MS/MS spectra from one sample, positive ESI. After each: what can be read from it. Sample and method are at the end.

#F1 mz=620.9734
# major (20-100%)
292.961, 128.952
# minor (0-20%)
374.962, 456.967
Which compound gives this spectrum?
Likely inorganic or metal-containing ion. RT = 327 s

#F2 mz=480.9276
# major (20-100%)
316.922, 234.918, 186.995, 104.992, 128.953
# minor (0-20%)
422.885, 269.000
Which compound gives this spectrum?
Likely inorganic or metal-containing ion. RT = 328 s

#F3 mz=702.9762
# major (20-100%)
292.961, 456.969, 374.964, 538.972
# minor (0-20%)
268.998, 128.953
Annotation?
Probably not a sample metabolite as such: salt cluster ion, C14H24O18Na8K+. RT = 328 s

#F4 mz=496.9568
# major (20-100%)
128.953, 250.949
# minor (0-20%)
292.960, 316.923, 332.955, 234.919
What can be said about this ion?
Likely inorganic or metal-containing ion. RT = 329 s

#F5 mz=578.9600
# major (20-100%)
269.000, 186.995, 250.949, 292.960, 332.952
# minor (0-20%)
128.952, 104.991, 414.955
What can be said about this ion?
Likely inorganic or metal-containing ion. A better scan would help confirm this. RT = 329 s

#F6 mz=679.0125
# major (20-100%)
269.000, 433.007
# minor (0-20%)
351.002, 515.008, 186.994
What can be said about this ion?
Probably not a sample metabolite as such: salt cluster ion, C16H24O16Na9+. RT = 329 s

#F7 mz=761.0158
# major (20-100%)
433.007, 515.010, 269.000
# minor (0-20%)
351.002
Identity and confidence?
Probably not a sample metabolite as such: salt cluster ion, C18H27O18Na10+. RT = 329 s

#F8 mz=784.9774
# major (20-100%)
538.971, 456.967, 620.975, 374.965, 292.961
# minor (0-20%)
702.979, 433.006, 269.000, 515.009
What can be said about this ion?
Probably not a sample metabolite as such: salt cluster ion, C16H27O20Na9K+. RT = 329 s

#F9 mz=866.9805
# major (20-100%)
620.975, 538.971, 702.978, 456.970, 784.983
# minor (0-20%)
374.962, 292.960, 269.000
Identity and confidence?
Probably not a sample metabolite as such: salt cluster ion, C18H28O20F3Na9K+. RT = 329 s

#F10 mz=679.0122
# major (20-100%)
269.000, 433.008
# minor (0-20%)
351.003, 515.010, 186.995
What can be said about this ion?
Probably not a sample metabolite as such: salt cluster ion, C16H24O16Na9+. RT = 329 s

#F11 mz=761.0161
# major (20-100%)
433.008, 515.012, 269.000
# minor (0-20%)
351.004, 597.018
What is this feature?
Probably not a sample metabolite as such: salt cluster ion, C18H27O18Na10+. RT = 329 s

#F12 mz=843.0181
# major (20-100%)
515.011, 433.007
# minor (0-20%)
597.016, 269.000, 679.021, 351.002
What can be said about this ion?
Probably not a sample metabolite as such: salt cluster ion, C20H30O20Na11+. RT = 330 s

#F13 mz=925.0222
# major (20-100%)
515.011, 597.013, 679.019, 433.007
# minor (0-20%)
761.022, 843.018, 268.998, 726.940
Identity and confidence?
Probably not a sample metabolite as such: salt cluster ion, C22H33O22Na12+. RT = 330 s

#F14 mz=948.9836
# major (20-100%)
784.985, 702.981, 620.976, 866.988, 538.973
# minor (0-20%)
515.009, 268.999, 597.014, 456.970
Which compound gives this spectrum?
Probably not a sample metabolite as such: salt cluster ion, C20H33O24Na11K+. RT = 330 s

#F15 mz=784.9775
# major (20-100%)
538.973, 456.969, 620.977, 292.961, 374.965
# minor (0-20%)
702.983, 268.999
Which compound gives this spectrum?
Probably not a sample metabolite as such: salt cluster ion, C16H27O20Na9K+. RT = 330 s

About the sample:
Preparation in this study: UPLC-QTOF-MS of vinegar, positive mode.
Study design: Metabolites in vinegar were profiled by UPLC-QTOF-MS.
Method: positive mode UPLC-QTOF
Run type: pooled QC
Dataset: Analysis of metabolites in vinegar using UPLC-Qtof-MS
